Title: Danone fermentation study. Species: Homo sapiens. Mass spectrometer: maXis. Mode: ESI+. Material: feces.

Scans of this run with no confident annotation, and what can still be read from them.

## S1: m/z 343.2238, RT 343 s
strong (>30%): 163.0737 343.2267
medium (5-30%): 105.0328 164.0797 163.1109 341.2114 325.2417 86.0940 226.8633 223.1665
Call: Composition C20H32NaO3+; not identified further. This scan alone may not settle the call.

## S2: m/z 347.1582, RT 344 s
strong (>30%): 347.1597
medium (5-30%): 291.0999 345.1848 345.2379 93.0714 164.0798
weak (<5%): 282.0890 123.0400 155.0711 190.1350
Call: Tentative composition C14H29NaO6P+. This scan alone may not settle the call.

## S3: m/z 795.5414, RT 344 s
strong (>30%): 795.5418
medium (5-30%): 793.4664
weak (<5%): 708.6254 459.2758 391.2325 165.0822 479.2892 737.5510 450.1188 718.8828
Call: Tentative composition C39H80NaO14+. This ion alone may not settle the call.

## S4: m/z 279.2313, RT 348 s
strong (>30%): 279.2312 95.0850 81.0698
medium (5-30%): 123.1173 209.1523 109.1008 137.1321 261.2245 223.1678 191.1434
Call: Composition C18H31O2+; not identified further.
Assigned peaks: 279.2312 C18H31O2+ precursor | 223.1678 C14H23O2+ | 209.1523 C13H21O2+ | 191.1434 C13H19O+ | 137.1321 C10H17+ | 123.1173 C9H15+ | 109.1008 C8H13+ | 95.0850 C7H11+ | 81.0698 C6H9+

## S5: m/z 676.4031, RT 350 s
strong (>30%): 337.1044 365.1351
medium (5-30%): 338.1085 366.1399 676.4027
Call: Tentative formulas, best first: C30H63NO13P+ (score 0.37, explains 87%); C35H59NNaO10+ (score 0.13, explains 87%).

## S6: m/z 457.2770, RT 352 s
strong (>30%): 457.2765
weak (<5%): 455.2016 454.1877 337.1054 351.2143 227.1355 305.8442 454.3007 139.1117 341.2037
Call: Composition C22H42NaO8+; not identified further. This ion alone may not settle the call.

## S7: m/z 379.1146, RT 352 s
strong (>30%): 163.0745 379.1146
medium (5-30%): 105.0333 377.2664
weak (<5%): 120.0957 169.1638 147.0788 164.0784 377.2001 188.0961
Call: Tentative composition C20H20NaO6+. This scan alone may not settle the call.
Assigned peaks: 379.1146 C20H20NaO6+ precursor | 163.0745 C10H11O2+ | 147.0788 C8H12NaO+ | 105.0333 C7H5O+

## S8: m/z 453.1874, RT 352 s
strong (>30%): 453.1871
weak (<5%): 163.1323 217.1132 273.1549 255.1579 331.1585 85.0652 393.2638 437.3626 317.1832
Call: Tentative composition C24H30NaO7+. This scan alone may not settle the call.

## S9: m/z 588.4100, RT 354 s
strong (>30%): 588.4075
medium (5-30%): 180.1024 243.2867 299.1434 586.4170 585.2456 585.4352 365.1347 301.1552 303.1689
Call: Tentative composition C30H55N5NaO5+. This ion alone may not settle the call.

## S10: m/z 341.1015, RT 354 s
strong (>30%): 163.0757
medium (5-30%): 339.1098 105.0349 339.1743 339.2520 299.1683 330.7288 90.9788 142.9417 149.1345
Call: Tentative composition C19H17O6+. This scan alone may not settle the call.
Assigned peaks: 163.0757 C10H11O2+

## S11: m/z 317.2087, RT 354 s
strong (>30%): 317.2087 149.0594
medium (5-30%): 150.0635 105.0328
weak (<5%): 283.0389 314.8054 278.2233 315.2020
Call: Tentative composition C18H30NaO3+. This scan alone may not settle the call.
Assigned peaks: 317.2087 C18H30NaO3+ precursor | 149.0594 C9H9O2+ | 105.0328 C7H5O+

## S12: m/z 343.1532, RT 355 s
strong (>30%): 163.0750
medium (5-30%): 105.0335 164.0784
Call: Likely Di(propylene glycol) dibenzoate, CC(COCC(C)OC(=O)c1ccccc1)OC(=O)c1ccccc1 or a close isomer (C20H22O5, [M+H]+). Likely class: Benzene and substituted derivatives.
Ranked candidates for C20H22O5 [M+H]+: 0.34 Di(propylene glycol) dibenzoate, CC(COCC(C)OC(=O)c1ccccc1)OC(=O)c1ccccc1 | 0.11 2-(2-benzoyloxypropoxy)propyl benzoate, CC(COC(=O)c1ccccc1)OCC(C)OC(=O)c1ccccc1 | 0.10 3-(3-benzoyloxypropoxy)propyl benzoate, O=C(OCCCOCCCOC(=O)c1ccccc1)c1ccccc1 | 0.09 2-(1-benzoyloxypropan-2-yloxy)propyl benzoate, CC(COC(=O)c1ccccc1)OC(C)COC(=O)c1ccccc1 | 0.36 not listed
Assigned peaks: 163.0750 C10H11O2+ | 105.0335 C7H5O+

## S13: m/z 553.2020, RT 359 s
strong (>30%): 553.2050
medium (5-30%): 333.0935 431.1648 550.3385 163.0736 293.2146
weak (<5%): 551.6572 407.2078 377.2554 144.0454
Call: Tentative composition C28H34NaO10+. This scan alone may not settle the call.
Ranked candidates for C28H34O10 [M+Na]+: 0.22 bis[2-(2-benzoyloxyethoxy)ethyl] hexanedioate, O=C(CCCCC(=O)OCCOCCOC(=O)c1ccccc1)OCCOCCOC(=O)c1ccccc1 | 0.78 not listed
Assigned peaks: 553.2050 C28H34NaO10+ precursor | 431.1648 C21H28NaO8+ | 407.2078 C22H31O7+ | 333.0935 C15H18NaO7+ | 163.0736 C8H12NaO2+

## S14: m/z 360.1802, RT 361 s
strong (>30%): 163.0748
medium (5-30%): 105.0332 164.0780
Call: Tentatively Di(propylene glycol) dibenzoate, CC(COCC(C)OC(=O)c1ccccc1)OC(=O)c1ccccc1 (C20H22O5, [M+NH4]+). Likely class: Benzene and substituted derivatives.
Ranked candidates for C20H22O5 [M+NH4]+: 0.51 Di(propylene glycol) dibenzoate, CC(COCC(C)OC(=O)c1ccccc1)OC(=O)c1ccccc1 | 0.14 2-(2-benzoyloxypropoxy)propyl benzoate, CC(COC(=O)c1ccccc1)OCC(C)OC(=O)c1ccccc1 | 0.06 2-(1-benzoyloxypropan-2-yloxy)propyl benzoate, CC(COC(=O)c1ccccc1)OC(C)COC(=O)c1ccccc1 | 0.04 3-(3-benzoyloxypropoxy)propyl benzoate, O=C(OCCCOCCCOC(=O)c1ccccc1)c1ccccc1 | 0.25 not listed
Assigned peaks: 163.0748 C10H11O2+ | 105.0332 C7H5O+

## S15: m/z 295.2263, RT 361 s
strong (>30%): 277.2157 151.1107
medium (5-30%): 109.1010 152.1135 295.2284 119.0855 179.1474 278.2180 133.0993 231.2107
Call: Composition C18H31O3+; not identified further. This scan alone may not settle the call.
Assigned peaks: 295.2284 C18H31O3+ precursor | 277.2157 C18H29O2+ | 231.2107 C17H27+ | 151.1107 C10H15O+ | 119.0855 C9H11+ | 109.1010 C8H13+

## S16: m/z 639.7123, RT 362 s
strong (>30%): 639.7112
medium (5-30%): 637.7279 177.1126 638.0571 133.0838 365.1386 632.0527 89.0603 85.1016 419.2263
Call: By mass alone: 89.0603 C4H9O2+, 85.1016 C6H13+. Possible markers: 89.0603 (polyethylene glycol unit).

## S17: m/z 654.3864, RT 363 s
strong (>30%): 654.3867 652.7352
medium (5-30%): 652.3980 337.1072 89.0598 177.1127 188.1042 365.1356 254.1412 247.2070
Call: By mass alone: 89.0598 C4H9O2+. Possible markers: 89.0598 (polyethylene glycol unit).

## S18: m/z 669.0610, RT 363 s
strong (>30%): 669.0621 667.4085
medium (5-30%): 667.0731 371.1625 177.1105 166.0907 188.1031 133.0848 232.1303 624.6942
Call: Not annotated.

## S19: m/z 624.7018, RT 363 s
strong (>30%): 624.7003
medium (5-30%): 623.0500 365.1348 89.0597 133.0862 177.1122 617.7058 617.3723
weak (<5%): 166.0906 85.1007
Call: By mass alone: 133.0862 C6H13O3+, 89.0597 C4H9O2+, 85.1007 C6H13+. Possible markers: 133.0862 (polyethylene glycol unit), 89.0597 (polyethylene glycol unit).

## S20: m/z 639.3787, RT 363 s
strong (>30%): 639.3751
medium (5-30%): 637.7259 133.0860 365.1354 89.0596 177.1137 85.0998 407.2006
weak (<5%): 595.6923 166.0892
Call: By mass alone: 133.0860 C6H13O3+, 89.0596 C4H9O2+. Possible markers: 133.0860 (polyethylene glycol unit), 89.0596 (polyethylene glycol unit).

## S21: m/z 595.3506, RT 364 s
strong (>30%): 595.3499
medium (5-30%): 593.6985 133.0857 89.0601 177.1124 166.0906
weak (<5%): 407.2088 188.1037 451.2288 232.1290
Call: By mass alone: 89.0601 C4H9O2+. Possible markers: 89.0601 (polyethylene glycol unit).

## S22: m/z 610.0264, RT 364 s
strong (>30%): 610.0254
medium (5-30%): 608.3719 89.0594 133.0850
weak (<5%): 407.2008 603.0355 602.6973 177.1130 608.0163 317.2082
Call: By mass alone: 89.0594 C4H9O2+. Possible markers: 89.0594 (polyethylene glycol unit).

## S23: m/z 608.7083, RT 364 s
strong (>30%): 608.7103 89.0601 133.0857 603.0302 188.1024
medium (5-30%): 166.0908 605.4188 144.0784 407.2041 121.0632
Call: By mass alone: 133.0857 C6H13O3+, 89.0601 C4H9O2+. Possible markers: 133.0857 (polyethylene glycol unit), 89.0601 (polyethylene glycol unit).

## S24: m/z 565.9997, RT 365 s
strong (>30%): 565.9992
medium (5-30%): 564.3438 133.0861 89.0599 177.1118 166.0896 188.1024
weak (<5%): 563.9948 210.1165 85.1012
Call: By mass alone: 133.0861 C6H13O3+, 89.0599 C4H9O2+, 85.1012 C6H13+. Possible markers: 133.0861 (polyethylene glycol unit), 89.0599 (polyethylene glycol unit).

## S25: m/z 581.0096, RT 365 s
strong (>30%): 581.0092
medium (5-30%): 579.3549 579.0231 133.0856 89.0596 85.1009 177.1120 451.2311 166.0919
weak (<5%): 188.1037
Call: By mass alone: 89.0596 C4H9O2+, 85.1009 C6H13+. Possible markers: 89.0596 (polyethylene glycol unit).

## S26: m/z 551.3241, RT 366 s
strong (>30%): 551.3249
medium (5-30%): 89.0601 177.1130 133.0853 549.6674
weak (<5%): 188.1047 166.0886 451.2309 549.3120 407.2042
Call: By mass alone: 89.0601 C4H9O2+. Possible markers: 89.0601 (polyethylene glycol unit).

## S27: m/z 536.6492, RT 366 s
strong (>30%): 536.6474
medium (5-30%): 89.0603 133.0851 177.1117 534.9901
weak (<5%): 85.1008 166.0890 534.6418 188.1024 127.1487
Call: By mass alone: 127.1487 C9H19+, 89.0603 C4H9O2+, 85.1008 C6H13+. Possible markers: 89.0603 (polyethylene glycol unit).

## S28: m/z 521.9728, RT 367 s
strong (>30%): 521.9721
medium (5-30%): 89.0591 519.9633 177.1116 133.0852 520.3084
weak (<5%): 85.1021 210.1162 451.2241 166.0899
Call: By mass alone: 89.0591 C4H9O2+. Possible markers: 89.0591 (polyethylene glycol unit).

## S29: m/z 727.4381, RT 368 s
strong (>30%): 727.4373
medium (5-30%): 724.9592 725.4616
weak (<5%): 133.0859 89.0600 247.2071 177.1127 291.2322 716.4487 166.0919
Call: By mass alone: 133.0859 C6H13O3+, 89.0600 C4H9O2+. Possible markers: 133.0859 (polyethylene glycol unit), 89.0600 (polyethylene glycol unit).

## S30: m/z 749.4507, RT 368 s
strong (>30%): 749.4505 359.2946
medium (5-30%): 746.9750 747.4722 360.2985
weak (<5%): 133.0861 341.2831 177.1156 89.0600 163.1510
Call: By mass alone: 133.0861 C6H13O3+, 89.0600 C4H9O2+.

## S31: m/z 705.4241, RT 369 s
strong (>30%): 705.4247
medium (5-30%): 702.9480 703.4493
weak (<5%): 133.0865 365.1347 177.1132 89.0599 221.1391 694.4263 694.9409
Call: By mass alone: 133.0865 C6H13O3+, 89.0599 C4H9O2+. Possible markers: 133.0865 (polyethylene glycol unit).

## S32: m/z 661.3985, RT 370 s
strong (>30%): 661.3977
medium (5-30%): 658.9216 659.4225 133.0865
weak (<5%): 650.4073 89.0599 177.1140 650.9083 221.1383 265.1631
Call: Tentative composition C30H61O15+.

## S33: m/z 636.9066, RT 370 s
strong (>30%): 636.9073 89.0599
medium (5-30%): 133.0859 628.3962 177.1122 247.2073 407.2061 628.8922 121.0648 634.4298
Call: By mass alone: 133.0859 C6H13O3+, 121.0648 C8H9O+, 89.0599 C4H9O2+. Possible markers: 133.0859 (polyethylene glycol unit), 89.0599 (polyethylene glycol unit).

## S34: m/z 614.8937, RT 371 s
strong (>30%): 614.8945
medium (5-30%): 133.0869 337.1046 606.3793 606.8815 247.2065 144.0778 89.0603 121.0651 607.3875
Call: By mass alone: 121.0651 C8H9O+, 89.0603 C4H9O2+. Possible markers: 89.0603 (polyethylene glycol unit).
